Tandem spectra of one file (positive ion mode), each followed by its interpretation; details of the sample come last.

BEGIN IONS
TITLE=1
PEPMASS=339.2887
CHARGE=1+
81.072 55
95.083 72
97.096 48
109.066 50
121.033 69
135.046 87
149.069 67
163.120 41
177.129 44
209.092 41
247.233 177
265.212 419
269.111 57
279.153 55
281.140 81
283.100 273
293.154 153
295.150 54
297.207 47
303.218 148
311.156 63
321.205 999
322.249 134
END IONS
Ion formula C21H39O3+; adduct and structure open. This scan alone may not settle the call. Much of the strong signal is not assigned to this ion. It comes off at 13.0 min.

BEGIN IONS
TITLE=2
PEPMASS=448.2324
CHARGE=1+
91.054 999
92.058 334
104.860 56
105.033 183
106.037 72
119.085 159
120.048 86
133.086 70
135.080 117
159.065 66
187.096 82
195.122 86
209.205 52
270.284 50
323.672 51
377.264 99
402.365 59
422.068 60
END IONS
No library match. No confident formula. Low-mass fragments fit 135.080 C9H11O+, 133.086 C6H13O3+, 119.085 C9H11+, 91.054 C7H7+. Often a marker: 91.054 (benzyl or tropylium); isomers are possible. It comes off at 13.5 min.

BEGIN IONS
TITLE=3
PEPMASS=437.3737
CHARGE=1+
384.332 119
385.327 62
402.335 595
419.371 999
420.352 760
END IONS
Best ion formula, uncertain: C26H49N2O3+. It comes off at 13.1 min.

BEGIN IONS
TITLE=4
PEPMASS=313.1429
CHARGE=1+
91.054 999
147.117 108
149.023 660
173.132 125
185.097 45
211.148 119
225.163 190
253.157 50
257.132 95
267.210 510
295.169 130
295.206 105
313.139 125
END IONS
Main product ions: 225.163 C17H21+, 211.148 C16H19+, 173.132 C13H17+, 149.023 C8H5O3+, 147.117 C11H15+, 91.054 C7H7+. Likely Benzyl butyl phthalate, CCCCOC(=O)c1ccccc1C(=O)OCc1ccccc1 or a close isomer (C19H20O4, [M+H]+). Likely class: Benzene and substituted derivatives. It comes off at 13.4 min.
Structure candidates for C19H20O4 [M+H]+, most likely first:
Benzyl butyl phthalate, CCCCOC(=O)c1ccccc1C(=O)OCc1ccccc1 (72%)
other (28%)

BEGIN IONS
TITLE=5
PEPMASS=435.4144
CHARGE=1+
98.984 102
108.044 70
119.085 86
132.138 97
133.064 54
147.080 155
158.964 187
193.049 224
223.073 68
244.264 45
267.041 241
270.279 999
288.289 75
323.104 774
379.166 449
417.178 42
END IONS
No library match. No confident formula. Low-mass fragments fit 132.138 C7H18NO+, 119.085 C9H11+, 108.044 C6H6NO+. It comes off at 13.3 min.

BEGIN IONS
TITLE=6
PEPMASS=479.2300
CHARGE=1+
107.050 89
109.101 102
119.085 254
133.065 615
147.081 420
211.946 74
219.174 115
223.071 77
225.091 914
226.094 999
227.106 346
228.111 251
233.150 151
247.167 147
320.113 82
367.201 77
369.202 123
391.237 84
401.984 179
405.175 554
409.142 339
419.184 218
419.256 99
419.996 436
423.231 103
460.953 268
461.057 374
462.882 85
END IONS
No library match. No confident formula. Low-mass fragments fit 119.085 C9H11+, 109.101 C8H13+. It comes off at 13.0 min.

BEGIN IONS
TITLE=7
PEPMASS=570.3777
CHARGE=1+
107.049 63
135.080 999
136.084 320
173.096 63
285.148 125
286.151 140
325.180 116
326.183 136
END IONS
Best ion formula, uncertain: C34H52NO6+. This ion alone may not settle the call. It comes off at 12.7 min.

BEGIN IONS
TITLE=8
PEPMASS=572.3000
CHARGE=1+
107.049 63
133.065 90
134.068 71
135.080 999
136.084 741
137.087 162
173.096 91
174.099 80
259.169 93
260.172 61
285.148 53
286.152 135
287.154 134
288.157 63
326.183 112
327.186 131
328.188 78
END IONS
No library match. No confident formula. Low-mass fragments fit 135.080 C9H11O+, 107.049 C7H7O+. It comes off at 13.0 min.

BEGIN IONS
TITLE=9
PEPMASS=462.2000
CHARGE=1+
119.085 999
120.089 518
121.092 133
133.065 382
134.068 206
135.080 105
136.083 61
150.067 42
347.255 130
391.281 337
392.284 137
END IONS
Best ion formula, uncertain: C26H28N3O5+. This scan alone may not settle the call. It comes off at 12.9 min.

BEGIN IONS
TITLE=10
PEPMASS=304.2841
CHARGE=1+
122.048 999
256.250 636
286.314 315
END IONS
Ion formula C17H38NO3+; adduct and structure open. This scan alone may not settle the call. Much of the strong signal is not assigned to this ion. It comes off at 13.9 min.

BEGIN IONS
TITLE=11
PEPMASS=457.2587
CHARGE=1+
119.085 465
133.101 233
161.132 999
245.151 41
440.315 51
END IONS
Best ion formula, uncertain: C27H37O6+. This scan alone may not settle the call. It comes off at 13.1 min.

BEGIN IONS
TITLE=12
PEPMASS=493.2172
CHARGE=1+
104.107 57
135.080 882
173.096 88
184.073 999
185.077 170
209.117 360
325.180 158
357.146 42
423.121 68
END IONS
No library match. Ranked ion formulas (unconfirmed): C24H33N2O9+ 0.45. Low-mass fragments fit 135.080 C9H11O+, 104.107 C5H14NO+. It comes off at 13.5 min.

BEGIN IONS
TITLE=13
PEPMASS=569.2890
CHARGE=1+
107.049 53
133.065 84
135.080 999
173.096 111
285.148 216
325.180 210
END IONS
Fragments: 285.148 C18H21O3+, 135.080 C9H11O+. [M+H]+ of C36H40O6; a weak lead is CC(C)(c1ccc(O)cc1)c1ccc(OCC(O)COc2ccc(C(C)(C)c3ccc(OCC4CO4)cc3)cc2)cc1 or something close to it. Likely class: Benzene and substituted derivatives. It comes off at 12.8 min.
Structure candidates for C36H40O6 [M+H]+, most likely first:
CC1(C)c2ccc(cc2)OCC(O)COc2ccc(cc2)C(C)(C)c2ccc(cc2)OCC(O)COc2ccc1cc2 (30%)
CC(C)(c1ccc(O)cc1)c1ccc(OCC(O)COc2ccc(C(C)(C)c3ccc(OCC4CO4)cc3)cc2)cc1 (25%)
other (45%)

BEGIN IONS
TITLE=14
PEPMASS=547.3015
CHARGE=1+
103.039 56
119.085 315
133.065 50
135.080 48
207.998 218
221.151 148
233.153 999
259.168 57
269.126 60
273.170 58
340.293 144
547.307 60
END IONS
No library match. No confident formula. Low-mass fragments fit 119.085 C9H11+, 103.039 C4H7O3+. It comes off at 12.9 min.

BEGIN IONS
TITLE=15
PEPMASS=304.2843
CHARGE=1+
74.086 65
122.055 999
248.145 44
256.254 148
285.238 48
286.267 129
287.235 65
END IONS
Ion formula C17H38NO3+; adduct and structure open. This scan alone may not settle the call. Much of the strong signal is not assigned to this ion. It comes off at 12.8 min.

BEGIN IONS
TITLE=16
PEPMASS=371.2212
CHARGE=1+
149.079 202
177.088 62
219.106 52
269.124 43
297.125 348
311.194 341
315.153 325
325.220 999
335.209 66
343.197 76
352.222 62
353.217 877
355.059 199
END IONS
Best ion formula, uncertain: C23H31O4+. Much of the strong signal is not assigned to this ion. It comes off at 12.6 min.

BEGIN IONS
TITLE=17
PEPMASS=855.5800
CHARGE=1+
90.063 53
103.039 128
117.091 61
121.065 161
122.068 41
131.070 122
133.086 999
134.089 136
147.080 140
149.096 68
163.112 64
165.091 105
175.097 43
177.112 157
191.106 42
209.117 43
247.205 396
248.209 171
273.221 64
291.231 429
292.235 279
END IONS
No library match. No confident formula. Low-mass fragments fit 165.091 C10H13O2+, 163.112 C11H15O+, 149.096 C10H13O+, 133.086 C6H13O3+, 131.070 C6H11O3+, 121.065 C8H9O+, 117.091 C6H13O2+, 103.039 C4H7O3+. Often a marker: 133.086 (polyethylene glycol unit); isomers are possible. It comes off at 13.9 min.

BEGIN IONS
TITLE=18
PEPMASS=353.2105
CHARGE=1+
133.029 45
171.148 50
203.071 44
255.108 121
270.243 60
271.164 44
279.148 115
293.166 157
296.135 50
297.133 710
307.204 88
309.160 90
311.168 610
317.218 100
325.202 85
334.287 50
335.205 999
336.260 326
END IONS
Best ion formula, uncertain: C23H29O3+. This scan alone may not settle the call. Much of the strong signal is not assigned to this ion. It comes off at 13.4 min.

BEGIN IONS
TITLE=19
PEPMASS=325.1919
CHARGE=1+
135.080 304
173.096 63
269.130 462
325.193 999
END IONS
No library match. Ranked ion formulas (unconfirmed): C18H30O3P+ 0.30; C19H30ClO2+ 0.19. Precursor loses C4H8 to 269.130. Low-mass fragments fit 135.080 C9H11O+. It comes off at 12.9 min.

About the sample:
Organism: Homo sapiens
Acquired on: LTQ Orbitrap Velos
Preparation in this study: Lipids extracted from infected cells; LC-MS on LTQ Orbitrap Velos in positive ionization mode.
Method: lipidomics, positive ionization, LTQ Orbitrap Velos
Time: 48 h post-infection
Dose: MOI 5
Treatment: mock infection
Material: cells
Strain: 2B4
Project: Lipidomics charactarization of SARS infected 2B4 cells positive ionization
Keywords: proteomics
